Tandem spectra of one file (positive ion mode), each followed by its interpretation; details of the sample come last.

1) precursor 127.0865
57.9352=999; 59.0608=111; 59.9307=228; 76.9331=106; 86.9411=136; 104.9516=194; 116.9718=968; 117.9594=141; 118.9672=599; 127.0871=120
C6H11N2O+; most likely C6H10N2O as [M+H]+. No structure assigned. Much of the strong signal is not assigned to this ion. Observed at 11.9 min.

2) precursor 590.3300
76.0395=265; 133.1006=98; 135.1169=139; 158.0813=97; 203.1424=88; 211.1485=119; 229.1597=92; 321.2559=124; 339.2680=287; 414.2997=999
Fragments with one fitting formula: 158.0813 C7H12NO3+, 135.1169 C10H15+, 133.1006 C10H13+, 76.0395 C2H6NO2+. Observed at 4.5 min.

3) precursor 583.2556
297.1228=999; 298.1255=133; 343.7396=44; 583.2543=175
C33H35N4O6+; most likely C33H34N4O6 as [M+H]+. No structure assigned. Observed at 4.9 min.
Peak assignments: m/z 297.1228 C17H17N2O3+; m/z 583.2543 C33H35N4O6+ (precursor)

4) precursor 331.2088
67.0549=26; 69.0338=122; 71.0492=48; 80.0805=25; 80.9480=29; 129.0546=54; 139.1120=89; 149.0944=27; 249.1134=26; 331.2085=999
[M+Na]+ of C15H32O6; best candidate, uncertain: PPG (5), CC(O)COC(C)COC(C)COC(C)COC(C)CO. Another ion of the same compound would help confirm this. Observed at 3.4 min.
Peak assignments: m/z 67.0549 C5H7+; m/z 69.0338 C4H5O+; m/z 71.0492 C4H7O+; m/z 129.0546 C6H9O3+; m/z 139.1120 C9H15O+; m/z 331.2085 C15H32NaO6+ (precursor)

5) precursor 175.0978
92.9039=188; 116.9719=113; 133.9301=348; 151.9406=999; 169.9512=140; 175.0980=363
Tentative composition C9H11N4+. This scan alone may not settle the call. Much of the strong signal is not assigned to this ion. Observed at 11.8 min.

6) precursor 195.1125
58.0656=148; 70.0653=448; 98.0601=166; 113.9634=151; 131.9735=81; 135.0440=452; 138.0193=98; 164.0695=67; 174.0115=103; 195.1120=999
[M+H]+ of C10H14N2O2; a weak lead is O=C1C2CCCN2C(=O)C2CCCN12 or something close to it. Likely class: Carboxylic acids and derivatives. Observed at 0.7 min.
Ranked candidates for C10H14N2O2 [M+H]+: O=C1C2CCCN2C(=O)C2CCCN12 61%; C=CCC1NC(=O)C2CCCN2C1=O 9%; other 30%
Peak assignments: m/z 58.0656 C3H8N+; m/z 70.0653 C4H8N+; m/z 98.0601 C5H8NO+ (C5H7NO lost); m/z 135.0440 C8H7O2+ (C2H8N2 lost); m/z 164.0695 C9H10NO2+ (CH5N lost); m/z 195.1120 C10H15N2O2+ (precursor)

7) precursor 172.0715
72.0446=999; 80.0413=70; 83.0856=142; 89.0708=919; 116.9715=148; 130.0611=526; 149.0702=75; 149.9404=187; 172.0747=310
Tentative composition C6H10N3O3+. Observed at 11.7 min.
Peak assignments: m/z 72.0446 C3H6NO+; m/z 89.0708 C3H9N2O+ (C3HNO2 lost); m/z 130.0611 C4H8N3O2+ (C2H2O lost)

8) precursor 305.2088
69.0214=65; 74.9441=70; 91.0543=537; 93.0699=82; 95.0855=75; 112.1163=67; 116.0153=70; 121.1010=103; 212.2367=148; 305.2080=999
Fragments with one fitting formula: 121.1010 C9H13+, 95.0855 C7H11+, 93.0699 C7H9+, 91.0543 C7H7+. Observed at 6.3 min.

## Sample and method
Species: Homo sapiens
Mass spectrometer: Q Exactive
Method: C18 positive mode Q Exactive
Clinical group: sleep deprivation
Time: Visit2
Extract: methanol-water (4:1)
Sampling clock time: 11:15
Material: blood plasma
Study: ONR Primary - Human-Plasma
MassIVE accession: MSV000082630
